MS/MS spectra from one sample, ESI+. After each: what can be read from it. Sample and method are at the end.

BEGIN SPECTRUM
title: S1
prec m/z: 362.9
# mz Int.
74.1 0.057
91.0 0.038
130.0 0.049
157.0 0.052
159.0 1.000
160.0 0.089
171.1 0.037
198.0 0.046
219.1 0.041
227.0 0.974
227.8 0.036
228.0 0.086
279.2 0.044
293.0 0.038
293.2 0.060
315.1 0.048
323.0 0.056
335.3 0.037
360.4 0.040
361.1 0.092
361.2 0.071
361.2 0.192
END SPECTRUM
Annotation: Likely inorganic or metal-containing ion. Observed at 730 s.

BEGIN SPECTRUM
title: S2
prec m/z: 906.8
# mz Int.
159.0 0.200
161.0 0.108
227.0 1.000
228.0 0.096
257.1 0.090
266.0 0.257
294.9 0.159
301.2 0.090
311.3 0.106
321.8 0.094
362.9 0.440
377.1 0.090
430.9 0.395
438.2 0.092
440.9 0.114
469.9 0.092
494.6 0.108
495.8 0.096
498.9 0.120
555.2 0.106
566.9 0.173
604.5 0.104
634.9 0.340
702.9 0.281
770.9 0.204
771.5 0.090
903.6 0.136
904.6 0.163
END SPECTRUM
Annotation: Tentative composition C57H112NO6+. A better scan would help confirm this. Observed at 748 s.

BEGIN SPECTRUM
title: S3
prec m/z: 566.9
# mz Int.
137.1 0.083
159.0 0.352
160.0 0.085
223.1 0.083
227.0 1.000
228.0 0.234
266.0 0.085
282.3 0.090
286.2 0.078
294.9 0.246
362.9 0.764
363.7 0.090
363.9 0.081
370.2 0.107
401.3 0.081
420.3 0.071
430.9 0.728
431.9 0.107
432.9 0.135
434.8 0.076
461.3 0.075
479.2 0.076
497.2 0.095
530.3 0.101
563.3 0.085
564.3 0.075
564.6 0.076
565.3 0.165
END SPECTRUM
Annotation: Likely inorganic or metal-containing ion. A better scan would help confirm this. Observed at 651 s.

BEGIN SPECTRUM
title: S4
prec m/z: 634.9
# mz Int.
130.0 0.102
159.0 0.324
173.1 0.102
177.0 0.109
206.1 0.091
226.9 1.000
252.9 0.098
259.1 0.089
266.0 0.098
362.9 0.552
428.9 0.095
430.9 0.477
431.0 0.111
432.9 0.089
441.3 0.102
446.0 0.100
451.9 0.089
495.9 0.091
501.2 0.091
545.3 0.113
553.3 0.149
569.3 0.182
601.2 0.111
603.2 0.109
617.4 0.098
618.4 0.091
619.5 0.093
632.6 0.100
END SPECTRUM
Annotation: Likely inorganic or metal-containing ion. A better scan would help confirm this. Observed at 644 s.

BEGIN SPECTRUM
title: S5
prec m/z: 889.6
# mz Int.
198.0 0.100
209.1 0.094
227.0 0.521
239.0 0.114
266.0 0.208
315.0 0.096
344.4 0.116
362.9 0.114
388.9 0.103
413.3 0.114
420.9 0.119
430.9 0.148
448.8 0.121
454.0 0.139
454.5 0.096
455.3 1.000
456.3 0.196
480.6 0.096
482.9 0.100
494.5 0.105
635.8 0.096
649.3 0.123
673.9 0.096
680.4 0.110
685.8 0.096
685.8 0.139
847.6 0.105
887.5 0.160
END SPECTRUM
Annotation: Tentative composition C54H88NaO8+. What was isolated is the M+2 isotope of that ion. Observed at 661 s.

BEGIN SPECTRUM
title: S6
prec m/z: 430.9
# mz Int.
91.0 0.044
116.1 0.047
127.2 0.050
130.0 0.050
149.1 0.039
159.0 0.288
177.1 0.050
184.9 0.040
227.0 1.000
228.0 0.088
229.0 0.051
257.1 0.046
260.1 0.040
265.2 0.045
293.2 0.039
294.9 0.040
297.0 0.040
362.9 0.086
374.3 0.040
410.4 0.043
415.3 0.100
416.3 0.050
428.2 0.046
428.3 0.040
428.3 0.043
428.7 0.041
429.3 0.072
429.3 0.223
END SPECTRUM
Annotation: Likely inorganic or metal-containing ion. A better scan would help confirm this. Observed at 647 s.

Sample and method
Species: Cyanobacteria
Acquired on: maXis
Preparation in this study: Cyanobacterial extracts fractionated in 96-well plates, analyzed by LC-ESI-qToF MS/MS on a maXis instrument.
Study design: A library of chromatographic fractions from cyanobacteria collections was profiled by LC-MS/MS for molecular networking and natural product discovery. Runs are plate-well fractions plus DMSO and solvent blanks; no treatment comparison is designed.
Method: LC-ESI-qToF MS/MS, maXis
Study: Cyanobacteria
